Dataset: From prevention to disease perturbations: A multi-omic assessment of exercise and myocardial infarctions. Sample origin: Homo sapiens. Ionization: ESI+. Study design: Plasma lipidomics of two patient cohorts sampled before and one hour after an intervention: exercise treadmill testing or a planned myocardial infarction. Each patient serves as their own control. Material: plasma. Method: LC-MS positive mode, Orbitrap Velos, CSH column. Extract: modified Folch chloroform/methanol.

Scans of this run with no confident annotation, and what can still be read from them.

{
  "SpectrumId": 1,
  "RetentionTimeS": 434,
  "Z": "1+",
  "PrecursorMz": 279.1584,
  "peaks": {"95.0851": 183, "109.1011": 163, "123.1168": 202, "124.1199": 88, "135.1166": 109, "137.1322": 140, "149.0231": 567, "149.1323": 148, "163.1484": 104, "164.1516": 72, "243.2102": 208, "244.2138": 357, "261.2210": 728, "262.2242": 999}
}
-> Ion C16H23O4+, likely [M+H]+ of C16H22O4; structure open.

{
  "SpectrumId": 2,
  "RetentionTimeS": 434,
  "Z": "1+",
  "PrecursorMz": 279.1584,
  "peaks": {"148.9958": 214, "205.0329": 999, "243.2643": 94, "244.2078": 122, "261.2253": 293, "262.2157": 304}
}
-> Composition C16H23O4+; not identified further. This scan alone may not settle the call. Much of the strong signal is not assigned to this ion.

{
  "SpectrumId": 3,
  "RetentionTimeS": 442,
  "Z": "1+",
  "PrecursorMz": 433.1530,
  "peaks": {"117.0098": 297, "147.0205": [217, "C5H8O3P+"], "147.1168": [47, "C11H15+"], "244.9971": [235, "C5H11O7P2+"], "321.0283": [640, "C11H15O7P2+"], "347.0804": [84, "C14H21O6P2+"], "377.0908": [999, "C15H23O7P2+"], "433.1535": [731, "C19H31O7P2+ precursor"]}
}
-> Tentative composition C19H31O7P2+. Confidence 0.54.
Candidates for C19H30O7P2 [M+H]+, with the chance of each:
- CC(C)(C)c1ccc(OP2(=O)OCC3(COP(=O)(O)C3)CO2)c(C(C)(C)C)c1 (in silico) 0.16
- other 0.84

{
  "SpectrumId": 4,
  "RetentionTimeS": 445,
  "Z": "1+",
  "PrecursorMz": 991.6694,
  "peaks": {"478.4240": [166, "C30H56NO3+"], "496.4048": 999, "497.2328": 161, "510.3746": 66, "599.4601": [271, "C33H63N2O7+"], "600.4062": 58}
}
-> Composition C48H101N2O14P2+; not identified further. This scan alone may not settle the call. Confidence 0.95.

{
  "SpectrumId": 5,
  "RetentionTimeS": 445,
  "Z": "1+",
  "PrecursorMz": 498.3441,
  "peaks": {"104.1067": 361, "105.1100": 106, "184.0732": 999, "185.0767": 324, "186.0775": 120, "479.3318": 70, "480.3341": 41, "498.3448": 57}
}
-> Tentative composition C24H51NO7P+. The selected precursor is its M+2 isotope peak. Confidence 0.81.

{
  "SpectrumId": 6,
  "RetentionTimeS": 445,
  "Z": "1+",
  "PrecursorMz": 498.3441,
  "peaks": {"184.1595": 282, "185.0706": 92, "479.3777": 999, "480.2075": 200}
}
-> Tentative composition C24H51NO7P+. The selected precursor is its M+2 isotope peak.

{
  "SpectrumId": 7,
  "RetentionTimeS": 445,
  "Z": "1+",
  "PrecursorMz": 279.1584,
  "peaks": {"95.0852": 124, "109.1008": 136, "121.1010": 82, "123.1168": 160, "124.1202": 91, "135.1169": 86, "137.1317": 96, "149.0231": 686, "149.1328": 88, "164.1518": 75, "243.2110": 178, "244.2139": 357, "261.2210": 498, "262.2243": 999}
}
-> Ion C16H23O4+, likely [M+H]+ of C16H22O4; structure open.

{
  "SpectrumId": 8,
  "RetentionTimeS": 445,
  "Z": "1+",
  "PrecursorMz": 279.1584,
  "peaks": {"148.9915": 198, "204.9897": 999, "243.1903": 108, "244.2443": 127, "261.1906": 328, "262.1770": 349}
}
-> Composition C16H23O4+; not identified further. This scan alone may not settle the call. Much of the strong signal is not assigned to this ion.

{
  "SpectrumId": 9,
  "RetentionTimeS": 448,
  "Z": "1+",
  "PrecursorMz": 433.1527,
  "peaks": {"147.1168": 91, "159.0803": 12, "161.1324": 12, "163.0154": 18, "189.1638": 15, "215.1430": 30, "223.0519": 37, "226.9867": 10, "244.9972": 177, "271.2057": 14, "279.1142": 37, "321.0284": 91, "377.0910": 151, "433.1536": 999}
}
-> Precursor loses C4H8 to 377.0910. Fragments with one fitting formula: 161.1324 C12H17+, 147.1168 C11H15+. Candidate ion formulas, none certain: C19H31O7P2+ 0.42; C24H27NaO4P+ 0.12.

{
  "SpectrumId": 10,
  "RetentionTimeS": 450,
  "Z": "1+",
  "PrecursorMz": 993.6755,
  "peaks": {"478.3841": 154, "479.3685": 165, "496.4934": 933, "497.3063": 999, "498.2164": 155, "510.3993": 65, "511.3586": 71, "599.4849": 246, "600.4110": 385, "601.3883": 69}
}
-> Tentative composition C48H101N2O14P2+. The selected precursor is its M+2 isotope peak. Confidence 0.62.

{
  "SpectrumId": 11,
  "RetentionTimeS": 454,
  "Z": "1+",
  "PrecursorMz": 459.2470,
  "peaks": {"146.9816": [233, "C2H5NaO4P+"], "313.2735": [194, "C19H37O3+"], "415.2215": [35, "C19H37NaO6P+"], "459.2478": [999, "C21H41NaO7P+ precursor"]}
}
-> [M+Na]+ of C21H41O7P; a weak lead is C=COP(=O)(O)OCC(O)COC(=O)CCCCCCCCCCCCCCC or something close to it. Likely class: Glycerophospholipids. Confidence 0.51.
Candidates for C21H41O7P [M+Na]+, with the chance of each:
- C=COP(=O)(O)OCC(O)COC(=O)CCCCCCCCCCCCCCC 0.25
- CCCCCCCCCCCCCCCC(=O)OCC(O)COP1(=O)OCCO1 (in silico) 0.10
- other 0.65

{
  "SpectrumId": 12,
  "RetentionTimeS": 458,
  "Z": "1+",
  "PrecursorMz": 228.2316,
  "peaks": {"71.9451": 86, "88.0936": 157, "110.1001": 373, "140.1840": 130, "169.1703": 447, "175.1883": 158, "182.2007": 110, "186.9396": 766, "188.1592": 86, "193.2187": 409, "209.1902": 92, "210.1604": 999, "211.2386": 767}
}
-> Tentative composition C14H30NO+. This scan alone may not settle the call. Much of the strong signal is not assigned to this ion.

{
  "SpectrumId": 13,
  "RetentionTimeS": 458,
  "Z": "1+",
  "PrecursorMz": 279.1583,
  "peaks": {"95.0851": [51, "C7H11+"], "109.1007": [41, "C8H13+"], "123.1167": [60, "C9H15+"], "149.0230": [999, "C8H5O3+"], "243.2103": 73, "244.2137": 155, "261.2210": 202, "262.2242": 285}
}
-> Ion C16H23O4+, likely [M+H]+ of C16H22O4; structure open. Likely class: Benzene and substituted derivatives. Confidence 0.89.
Candidates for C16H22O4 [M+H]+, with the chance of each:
- Dibutyl phthalate, CCCCOC(=O)c1ccccc1C(=O)OCCCC 0.30
- Diisobutyl phthalate, CC(C)COC(=O)c1ccccc1C(=O)OCC(C)C 0.07
- MEHP, CCCCC(CC)COC(=O)c1ccccc1C(=O)O 0.05
- other 0.58

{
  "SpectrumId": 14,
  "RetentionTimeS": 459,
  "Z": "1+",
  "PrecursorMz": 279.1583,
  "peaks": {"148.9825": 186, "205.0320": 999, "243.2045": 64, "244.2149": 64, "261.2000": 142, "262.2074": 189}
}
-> Tentative composition C16H23O4+. Much of the strong signal is not assigned to this ion.

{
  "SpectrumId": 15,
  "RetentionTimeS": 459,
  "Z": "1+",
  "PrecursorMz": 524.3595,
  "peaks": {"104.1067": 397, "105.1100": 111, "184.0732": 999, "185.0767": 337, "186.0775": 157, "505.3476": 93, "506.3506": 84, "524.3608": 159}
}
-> Tentative composition C26H53NO7P+. Likely class: Glycerophospholipids. The selected precursor is its M+2 isotope peak. Confidence 0.87.

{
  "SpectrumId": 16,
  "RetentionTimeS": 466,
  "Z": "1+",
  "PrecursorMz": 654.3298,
  "peaks": {"184.0729": [106, "C5H15NO4P+"], "393.0875": 84, "525.1808": [236, "C25H35O8P2+"], "581.2418": [999, "C29H43O8P2+"], "637.3043": [321, "C33H51O8P2+"]}
}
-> Tentative composition C33H54NO8P2+. Confidence 0.58.
Candidates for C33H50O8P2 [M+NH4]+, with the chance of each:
- CC(C)(C)c1ccc(OP2(=O)OCC3(CO2)COP(=O)(Oc2ccc(C(C)(C)C)cc2C(C)(C)C)OC3)c(C(C)(C)C)c1 0.33
- other 0.67

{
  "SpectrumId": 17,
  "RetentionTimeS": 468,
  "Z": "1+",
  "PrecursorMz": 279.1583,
  "peaks": {"95.0854": [51, "C7H11+"], "149.0232": [999, "C8H5O3+"], "244.2137": 102, "261.2216": 92, "262.2242": 229}
}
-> Ion C16H23O4+, likely [M+H]+ of C16H22O4; structure open. Likely class: Benzene and substituted derivatives. This scan alone may not settle the call. Confidence 0.79.
Candidates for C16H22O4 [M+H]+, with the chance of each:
- Dibutyl phthalate, CCCCOC(=O)c1ccccc1C(=O)OCCCC 0.11
- Diisobutyl phthalate, CC(C)COC(=O)c1ccccc1C(=O)OCC(C)C 0.09
- MEHP, CCCCC(CC)COC(=O)c1ccccc1C(=O)O 0.03
- other 0.77

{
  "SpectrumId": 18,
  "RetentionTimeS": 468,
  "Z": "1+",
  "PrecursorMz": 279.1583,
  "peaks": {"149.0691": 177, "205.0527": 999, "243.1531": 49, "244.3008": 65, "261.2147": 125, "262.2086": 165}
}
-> Composition C16H23O4+; not identified further. This scan alone may not settle the call. Much of the strong signal is not assigned to this ion.

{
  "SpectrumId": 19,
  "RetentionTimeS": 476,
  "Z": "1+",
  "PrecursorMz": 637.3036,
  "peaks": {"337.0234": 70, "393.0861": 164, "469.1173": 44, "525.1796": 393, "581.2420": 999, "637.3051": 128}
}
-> Precursor loses C4H8 to 581.2420. Candidate ion formulas, none certain: C29H49O15+ 0.71. Top candidate: [M+H]+ of C29H48O15. Assuming C29H49O15+: assigned ions: 581.2420 C25H41O15+, 525.1796 C21H33O15+, 469.1173 C17H25O15+, 393.0861 C11H21O15+, 337.0234 C7H13O15+.

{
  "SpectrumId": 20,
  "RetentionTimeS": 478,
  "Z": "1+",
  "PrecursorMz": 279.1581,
  "peaks": {"149.0232": [999, "C8H5O3+"], "244.2139": 62, "261.2205": 90, "262.2244": 150}
}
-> Ion C16H23O4+, likely [M+H]+ of C16H22O4; structure open. This scan alone may not settle the call. Confidence 0.87.
Candidates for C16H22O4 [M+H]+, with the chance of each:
- Dibutyl phthalate, CCCCOC(=O)c1ccccc1C(=O)OCCCC 0.11
- Diisobutyl phthalate, CC(C)COC(=O)c1ccccc1C(=O)OCC(C)C 0.06
- other 0.83

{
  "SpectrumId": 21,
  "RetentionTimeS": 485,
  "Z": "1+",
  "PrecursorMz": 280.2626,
  "peaks": {"95.0852": [22, "C7H11+"], "109.1010": [24, "C8H13+"], "123.1169": [20, "C9H15+"], "135.1167": [15, "C10H15+"], "137.1323": [14, "C10H17+"], "149.1324": [21, "C11H17+"], "151.1481": [15, "C11H19+"], "163.1478": [17, "C12H19+"], "221.2264": [46, "C16H29+"], "245.2263": [112, "C18H29+"], "246.2294": 25, "263.2368": [120, "C18H31O+"], "264.2400": 30, "280.2632": [999, "C18H34NO+ precursor"]}
}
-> Likely the lipid FA 18:2 amide (C18H33NO, [M+H]+). Confidence 0.77.

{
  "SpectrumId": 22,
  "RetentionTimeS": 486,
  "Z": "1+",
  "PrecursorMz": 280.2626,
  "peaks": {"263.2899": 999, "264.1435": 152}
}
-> Tentative composition C18H34NO+. Much of the strong signal is not assigned to this ion.

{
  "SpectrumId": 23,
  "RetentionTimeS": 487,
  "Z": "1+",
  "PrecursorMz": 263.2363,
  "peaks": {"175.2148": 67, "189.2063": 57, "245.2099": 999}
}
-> Tentative composition C18H31O+. Another ion of the same compound would help confirm this. Much of the strong signal is not assigned to this ion.

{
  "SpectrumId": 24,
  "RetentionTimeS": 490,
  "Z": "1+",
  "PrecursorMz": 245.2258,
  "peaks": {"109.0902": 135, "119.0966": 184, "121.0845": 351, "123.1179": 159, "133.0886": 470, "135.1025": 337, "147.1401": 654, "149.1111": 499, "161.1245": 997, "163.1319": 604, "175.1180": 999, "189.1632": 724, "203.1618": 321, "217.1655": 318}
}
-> Composition C18H29+; not identified further. May be an in-source fragment. Much of the strong signal is not assigned to this ion.

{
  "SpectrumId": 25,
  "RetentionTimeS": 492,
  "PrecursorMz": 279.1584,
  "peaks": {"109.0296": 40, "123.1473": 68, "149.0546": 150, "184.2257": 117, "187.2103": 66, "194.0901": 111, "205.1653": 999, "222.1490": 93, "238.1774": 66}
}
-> Composition C16H23O4+; not identified further. This scan alone may not settle the call. Much of the strong signal is not assigned to this ion.

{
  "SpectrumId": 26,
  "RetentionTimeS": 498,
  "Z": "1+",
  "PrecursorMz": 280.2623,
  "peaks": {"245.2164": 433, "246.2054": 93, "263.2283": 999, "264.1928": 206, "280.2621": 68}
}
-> Composition C18H34NO+; not identified further. This scan alone may not settle the call. Much of the strong signal is not assigned to this ion.

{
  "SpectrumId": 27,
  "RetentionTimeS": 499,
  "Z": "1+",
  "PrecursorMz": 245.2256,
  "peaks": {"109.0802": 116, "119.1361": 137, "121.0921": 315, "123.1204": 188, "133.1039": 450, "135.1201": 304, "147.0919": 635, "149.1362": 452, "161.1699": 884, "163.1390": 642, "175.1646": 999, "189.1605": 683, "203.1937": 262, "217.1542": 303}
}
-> Composition C18H29+; not identified further. May be an in-source fragment. Much of the strong signal is not assigned to this ion.

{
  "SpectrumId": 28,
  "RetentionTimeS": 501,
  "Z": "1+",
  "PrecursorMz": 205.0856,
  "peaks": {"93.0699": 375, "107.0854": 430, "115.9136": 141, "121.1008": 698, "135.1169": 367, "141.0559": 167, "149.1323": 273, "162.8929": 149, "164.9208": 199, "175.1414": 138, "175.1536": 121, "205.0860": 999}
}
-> Composition C12H13O3+; not identified further. This scan alone may not settle the call.

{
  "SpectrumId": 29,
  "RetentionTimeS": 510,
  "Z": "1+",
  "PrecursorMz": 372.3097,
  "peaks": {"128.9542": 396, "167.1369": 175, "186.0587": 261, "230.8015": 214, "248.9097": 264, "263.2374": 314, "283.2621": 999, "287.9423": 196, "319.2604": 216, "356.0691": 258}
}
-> Composition C21H42NO4+; not identified further.
